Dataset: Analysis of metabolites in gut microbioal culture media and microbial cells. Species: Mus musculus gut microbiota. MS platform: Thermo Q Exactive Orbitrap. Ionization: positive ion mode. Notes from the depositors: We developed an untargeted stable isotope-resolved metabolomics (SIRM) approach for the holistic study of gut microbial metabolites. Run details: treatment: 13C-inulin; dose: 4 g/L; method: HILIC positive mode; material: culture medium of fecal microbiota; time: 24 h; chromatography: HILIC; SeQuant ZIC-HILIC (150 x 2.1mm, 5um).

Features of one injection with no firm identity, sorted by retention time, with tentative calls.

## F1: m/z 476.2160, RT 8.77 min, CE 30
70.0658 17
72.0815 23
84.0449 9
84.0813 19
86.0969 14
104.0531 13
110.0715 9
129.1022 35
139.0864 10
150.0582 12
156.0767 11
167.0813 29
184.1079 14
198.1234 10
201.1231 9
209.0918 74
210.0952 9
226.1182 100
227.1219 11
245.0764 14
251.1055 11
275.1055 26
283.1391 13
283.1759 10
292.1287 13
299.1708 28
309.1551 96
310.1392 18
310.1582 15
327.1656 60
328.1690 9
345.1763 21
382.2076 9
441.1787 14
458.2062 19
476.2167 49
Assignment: Neutral losses: H2O to 458.2062, H2O + NH3 to 441.1787. Low-mass fragments fit 156.0767 C6H10N3O2+, 139.0864 C7H11N2O+, 129.1022 C6H13N2O+, 110.0715 C5H8N3+, 86.0969 C5H12N+, 84.0813 C5H10N+, 84.0449 C4H6NO+, 72.0815 C4H10N+, 70.0658 C4H8N+. Tentative formulas, best first: C19H34N5O7S+ 0.08.

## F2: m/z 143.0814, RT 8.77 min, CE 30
56.0503 6 C3H6N+ (C3H5NO2 lost)
58.0660 7 C3H8N+ (C3H3NO2 lost)
60.0452 6 C2H6NO+ (C4H5NO lost)
60.0727 4
68.0502 16 C4H6N+ (C2H5NO2 lost)
69.0455 9 C3H5N2+ (C3H6O2 lost)
69.0706 4 C5H9+ (CH2N2O2 lost)
70.0295 15 C3H4NO+ (C3H7NO lost)
70.0659 4 C4H8N+ (C2H3NO2 lost)
71.0611 8 C3H7N2+ (C3H4O2 lost)
72.0815 19 C4H10N+ (C2HNO2 lost)
74.0607 12 C3H8NO+ (C3H3NO lost)
80.0500 50 C5H6N+ (CH5NO2 lost)
81.0452 4 C4H5N2+ (C2H6O2 lost)
82.0293 14 C4H4NO+ (C2H7NO lost)
82.0657 27 C5H8N+ (CH3NO2 lost)
84.0449 5 C4H6NO+ (C2H5NO lost)
87.9856 23
95.0608 7 C5H7N2+ (CH4O2 lost)
97.0764 25 C5H9N2+ (CH2O2 lost)
98.0062 26
98.0604 31 C5H8NO+ (CH3NO lost)
98.0968 4
100.0219 6
100.0760 8 C5H10NO+ (HNCO lost)
100.1124 14
113.0888 4
114.0010 52
114.0551 5 C5H8NO2+ (CH3N lost)
114.0826 4
115.0863 5 C5H11N2O+ (CO lost)
123.0553 27
126.0008 7
126.0550 17 C6H8NO2+ (NH3 lost)
141.0656 9
143.0813 100 precursor
Assignment: C6H11N2O2+; most likely C6H10N2O2 as [M+H]+. No structure assigned. (p = 0.78)

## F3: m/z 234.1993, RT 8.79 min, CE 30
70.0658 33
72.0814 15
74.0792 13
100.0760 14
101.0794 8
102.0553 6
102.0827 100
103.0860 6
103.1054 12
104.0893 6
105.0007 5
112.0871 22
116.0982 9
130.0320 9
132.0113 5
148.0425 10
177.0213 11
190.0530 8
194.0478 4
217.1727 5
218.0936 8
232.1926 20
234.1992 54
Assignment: Low-mass fragments fit 72.0814 C4H10N+.

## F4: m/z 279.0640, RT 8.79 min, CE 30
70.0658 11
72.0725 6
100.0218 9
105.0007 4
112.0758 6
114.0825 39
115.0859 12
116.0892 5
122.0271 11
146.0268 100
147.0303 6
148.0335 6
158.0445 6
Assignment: Low-mass fragments fit 112.0758 C6H10NO+, 70.0658 C4H8N+.

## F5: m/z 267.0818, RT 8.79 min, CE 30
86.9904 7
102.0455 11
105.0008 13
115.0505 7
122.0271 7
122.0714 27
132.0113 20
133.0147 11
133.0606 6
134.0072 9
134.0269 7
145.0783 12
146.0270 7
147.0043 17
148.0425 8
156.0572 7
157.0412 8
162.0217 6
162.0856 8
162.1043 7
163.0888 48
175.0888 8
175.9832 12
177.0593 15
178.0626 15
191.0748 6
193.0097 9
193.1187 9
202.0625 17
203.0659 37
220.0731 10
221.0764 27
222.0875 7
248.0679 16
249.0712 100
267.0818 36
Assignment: Neutral losses: H2O to 249.0712, CH2O2 to 221.0764, CH2O2 + H2O to 203.0659. Low-mass fragments fit 115.0505 C4H7N2O2+.

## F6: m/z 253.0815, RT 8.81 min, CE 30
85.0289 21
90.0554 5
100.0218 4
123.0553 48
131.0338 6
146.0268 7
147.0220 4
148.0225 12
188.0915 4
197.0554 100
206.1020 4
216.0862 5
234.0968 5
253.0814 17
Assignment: Low-mass fragments fit 123.0553 C6H7N2O+, 85.0289 C4H5O2+.

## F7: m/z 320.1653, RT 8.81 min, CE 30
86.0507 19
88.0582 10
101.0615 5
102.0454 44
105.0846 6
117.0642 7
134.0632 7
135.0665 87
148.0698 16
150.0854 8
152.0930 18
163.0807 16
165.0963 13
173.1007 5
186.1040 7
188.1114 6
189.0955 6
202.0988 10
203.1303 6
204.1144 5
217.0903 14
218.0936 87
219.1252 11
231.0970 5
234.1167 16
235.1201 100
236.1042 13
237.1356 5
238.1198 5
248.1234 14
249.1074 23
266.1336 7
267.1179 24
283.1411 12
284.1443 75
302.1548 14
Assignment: Neutral losses: H2O to 302.1548, 2 H2O to 284.1443. Low-mass fragments fit 152.0930 C6H10N5+, 135.0665 C6H7N4+.

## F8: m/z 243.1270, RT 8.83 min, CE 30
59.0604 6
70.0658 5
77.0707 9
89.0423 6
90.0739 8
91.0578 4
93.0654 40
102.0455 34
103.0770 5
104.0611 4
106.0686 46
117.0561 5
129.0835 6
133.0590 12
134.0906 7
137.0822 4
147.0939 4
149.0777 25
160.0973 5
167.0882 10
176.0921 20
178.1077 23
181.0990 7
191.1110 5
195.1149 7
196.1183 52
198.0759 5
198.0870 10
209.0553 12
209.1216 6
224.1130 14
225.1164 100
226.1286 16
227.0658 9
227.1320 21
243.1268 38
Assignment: Neutral losses: H2O to 225.1164. Low-mass fragments fit 77.0707 C2H9N2O+, 59.0604 C2H7N2+.

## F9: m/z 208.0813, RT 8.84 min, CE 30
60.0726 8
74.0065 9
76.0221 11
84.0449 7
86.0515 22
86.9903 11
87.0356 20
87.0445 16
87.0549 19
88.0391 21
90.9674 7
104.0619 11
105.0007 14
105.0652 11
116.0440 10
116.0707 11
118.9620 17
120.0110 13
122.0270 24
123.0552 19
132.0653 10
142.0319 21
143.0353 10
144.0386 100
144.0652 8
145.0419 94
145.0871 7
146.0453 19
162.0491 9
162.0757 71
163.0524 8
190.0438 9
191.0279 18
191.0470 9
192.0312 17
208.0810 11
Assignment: C7H14NO6+; most likely C7H13NO6 as [M+H]+. No structure assigned. Much of the strong signal is not assigned to this ion. The spectrum may be mixed.

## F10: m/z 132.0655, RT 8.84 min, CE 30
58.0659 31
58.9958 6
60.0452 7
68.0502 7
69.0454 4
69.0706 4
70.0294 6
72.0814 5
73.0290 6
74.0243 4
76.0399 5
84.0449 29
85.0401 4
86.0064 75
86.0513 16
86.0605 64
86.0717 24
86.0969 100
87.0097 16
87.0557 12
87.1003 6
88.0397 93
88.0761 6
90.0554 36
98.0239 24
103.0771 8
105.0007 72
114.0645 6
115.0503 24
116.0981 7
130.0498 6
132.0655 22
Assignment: C5H10NO3+; most likely C5H9NO3 as [M+H]+. No structure assigned. The spectrum may be mixed.

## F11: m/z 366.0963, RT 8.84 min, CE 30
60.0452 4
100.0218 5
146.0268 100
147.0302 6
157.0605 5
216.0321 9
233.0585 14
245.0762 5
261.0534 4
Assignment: Tentative formulas, best first: C12H20N3O8S+ 0.69. If right, neutral C12H19N3O8S, [M+H]+. Assuming C12H20N3O8S+: main product ions: 261.0534 C9H13N2O5S+, 245.0762 C9H13N2O6+, 233.0585 C8H13N2O4S+, 216.0321 C8H10NO4S+, 157.0605 C6H9N2O3+, 146.0268 C5H8NO2S+, 100.0218 C4H6NS+, 60.0452 C2H6NO+.

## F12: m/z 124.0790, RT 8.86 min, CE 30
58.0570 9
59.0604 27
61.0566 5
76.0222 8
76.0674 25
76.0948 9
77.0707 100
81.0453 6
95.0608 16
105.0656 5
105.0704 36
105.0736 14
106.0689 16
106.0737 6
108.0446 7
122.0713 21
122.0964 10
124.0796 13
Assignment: Neutral losses: H2O to 106.0689.

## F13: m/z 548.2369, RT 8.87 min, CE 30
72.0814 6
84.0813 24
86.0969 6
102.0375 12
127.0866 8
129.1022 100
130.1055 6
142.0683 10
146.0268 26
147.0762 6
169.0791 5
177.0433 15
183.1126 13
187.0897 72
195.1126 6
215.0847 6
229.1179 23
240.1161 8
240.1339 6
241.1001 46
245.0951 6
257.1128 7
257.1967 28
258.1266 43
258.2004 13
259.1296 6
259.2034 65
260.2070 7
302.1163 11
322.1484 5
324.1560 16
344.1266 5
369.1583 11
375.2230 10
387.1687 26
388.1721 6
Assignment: Low-mass fragments fit 147.0762 C5H11N2O3+, 129.1022 C6H13N2O+, 127.0866 C6H11N2O+, 86.0969 C5H12N+, 84.0813 C5H10N+, 72.0814 C4H10N+.

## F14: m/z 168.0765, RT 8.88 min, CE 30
78.0467 4
91.0579 20
95.0608 75 C5H7N2+ (C2H3NO2 lost)
96.0641 4
103.0771 26
120.0808 4
124.0869 13 C6H10N3+ (CO2 lost)
132.0750 3
150.0855 4
168.0765 100 precursor
Assignment: Tentatively Spinacine, O=C(O)C1Cc2[nH]cnc2CN1 (C7H9N3O2, [M+H]+). Class: Carboxylic acids and derivatives. (p = 0.67).
Candidates for C7H9N3O2 [M+H]+, with the chance of each: 0.67 Spinacine, O=C(O)C1Cc2[nH]cnc2CN1; 0.33 something else

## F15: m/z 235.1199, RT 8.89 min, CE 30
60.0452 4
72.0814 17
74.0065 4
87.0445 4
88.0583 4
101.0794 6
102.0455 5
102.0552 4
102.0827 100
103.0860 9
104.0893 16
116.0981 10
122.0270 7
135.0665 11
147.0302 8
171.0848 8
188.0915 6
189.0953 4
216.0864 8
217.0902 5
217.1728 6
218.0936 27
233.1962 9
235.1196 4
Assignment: Neutral losses: NH3 to 218.0936. Low-mass fragments fit 135.0665 C6H7N4+, 72.0814 C4H10N+.

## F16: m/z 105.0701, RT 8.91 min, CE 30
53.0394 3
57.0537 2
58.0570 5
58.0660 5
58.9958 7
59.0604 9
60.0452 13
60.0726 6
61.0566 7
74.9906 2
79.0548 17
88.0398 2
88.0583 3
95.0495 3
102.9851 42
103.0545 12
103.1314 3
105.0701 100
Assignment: Tentative composition C8H9+. This scan alone may not settle the call.
